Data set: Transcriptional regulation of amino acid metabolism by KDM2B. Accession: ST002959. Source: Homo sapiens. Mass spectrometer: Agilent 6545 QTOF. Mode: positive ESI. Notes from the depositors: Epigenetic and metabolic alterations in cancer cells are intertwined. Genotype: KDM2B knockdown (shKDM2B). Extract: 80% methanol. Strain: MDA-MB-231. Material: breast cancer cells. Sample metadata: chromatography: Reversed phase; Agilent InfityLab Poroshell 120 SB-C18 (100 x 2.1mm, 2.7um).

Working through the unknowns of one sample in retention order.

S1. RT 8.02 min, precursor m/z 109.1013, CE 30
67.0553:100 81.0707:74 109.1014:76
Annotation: C8H13+; most likely C8H14O as [M+H-H2O]+. No structure assigned. A better scan would help confirm this. Estimated probability 0.76.
Annotated peaks: m/z 109.1014 precursor; m/z 81.0707 C6H9+ (loss of C2H4); m/z 67.0553 C5H7+ (loss of C3H6)

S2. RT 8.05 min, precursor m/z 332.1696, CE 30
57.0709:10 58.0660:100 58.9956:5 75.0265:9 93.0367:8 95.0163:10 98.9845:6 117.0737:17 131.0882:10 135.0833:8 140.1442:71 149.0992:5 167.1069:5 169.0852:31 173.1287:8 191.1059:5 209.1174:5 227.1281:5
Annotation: Tentative composition C15H26NO7+. Estimated probability 0.63. The spectrum may be mixed.
Annotated peaks: m/z 227.1281 C12H19O4+ (loss of C3H7NO3); m/z 209.1174 C12H17O3+ (loss of C3H9NO4); m/z 167.1069 C10H15O2+ (loss of C5H11NO5); m/z 57.0709 C4H9+

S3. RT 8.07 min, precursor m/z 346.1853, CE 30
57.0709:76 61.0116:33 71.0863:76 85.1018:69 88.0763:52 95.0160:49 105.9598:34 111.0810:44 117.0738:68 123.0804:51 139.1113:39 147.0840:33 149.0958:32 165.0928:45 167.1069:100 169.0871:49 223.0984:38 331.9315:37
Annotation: Ion formula C16H28NO7+; adduct and structure open. A better scan would help confirm this. Estimated probability 0.92.
Annotated peaks: m/z 169.0871 C9H13O3+ (loss of C7H15NO4); m/z 167.1069 C10H15O2+ (loss of C6H13NO5); m/z 149.0958 C10H13O+ (loss of C6H15NO6); m/z 139.1113 C9H15O+; m/z 123.0804 C8H11O+; m/z 111.0810 C7H11O+; m/z 85.1018 C6H13+; m/z 71.0863 C5H11+; m/z 57.0709 C4H9+

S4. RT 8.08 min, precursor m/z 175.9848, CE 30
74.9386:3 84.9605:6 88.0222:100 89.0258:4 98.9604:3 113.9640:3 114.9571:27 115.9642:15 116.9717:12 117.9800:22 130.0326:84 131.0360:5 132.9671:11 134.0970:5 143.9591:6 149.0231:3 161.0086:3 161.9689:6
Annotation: Likely inorganic or metal-containing ion. A better scan would help confirm this. Estimated probability 0.78.

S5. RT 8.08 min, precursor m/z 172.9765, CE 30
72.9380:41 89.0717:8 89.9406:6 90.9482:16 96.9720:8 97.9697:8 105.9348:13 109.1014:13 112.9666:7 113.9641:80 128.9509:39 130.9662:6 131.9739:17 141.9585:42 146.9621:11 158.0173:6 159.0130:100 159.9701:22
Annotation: Likely inorganic or metal-containing ion. Estimated probability 0.80.

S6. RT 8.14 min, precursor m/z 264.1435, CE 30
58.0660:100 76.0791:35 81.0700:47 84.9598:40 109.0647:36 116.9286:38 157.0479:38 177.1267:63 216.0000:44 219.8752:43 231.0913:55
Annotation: Tentative composition C11H22NO6+. Much of the strong signal is not assigned to this ion.

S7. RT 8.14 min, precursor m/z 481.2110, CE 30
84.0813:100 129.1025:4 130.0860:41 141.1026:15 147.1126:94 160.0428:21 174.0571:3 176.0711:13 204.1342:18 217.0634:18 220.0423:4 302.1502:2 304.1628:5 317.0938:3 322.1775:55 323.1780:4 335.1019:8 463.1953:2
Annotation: [M+H]+ of C22H32N4O6S; a weak lead is penicilloyl polylysine, CC1(C)SC(C(NC(=O)Cc2ccccc2)C(=O)NCCCCC(N)C(=O)O)NC1C(=O)O or something close to it. Class: Carboxylic acids and derivatives. Estimated probability 0.52.
Chance of each structure for C22H32N4O6S [M+H]+: penicilloyl polylysine, CC1(C)SC(C(NC(=O)Cc2ccccc2)C(=O)NCCCCC(N)C(=O)O)NC1C(=O)O, p=0.33; other, p=0.67
Annotated peaks: m/z 335.1019 C11H19N4O6S+ (loss of C11H14); m/z 322.1775 C16H24N3O4+ (loss of C6H9NO2S); m/z 204.1342 C8H18N3O3+; m/z 176.0711 C10H10NO2+; m/z 160.0428 C6H10NO2S+; m/z 147.1126 C6H15N2O2+; m/z 141.1026 C7H13N2O+; m/z 130.0860 C6H12NO2+; m/z 84.0813 C5H10N+

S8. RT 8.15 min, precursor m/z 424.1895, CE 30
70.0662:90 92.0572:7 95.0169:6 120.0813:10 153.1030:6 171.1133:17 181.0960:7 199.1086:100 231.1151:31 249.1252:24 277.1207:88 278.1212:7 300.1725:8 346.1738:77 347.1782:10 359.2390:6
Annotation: Small ions: 171.1133 C8H15N2O2+, 153.1030 C8H13N2O+, 120.0813 C8H10N+. No confident formula. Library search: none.
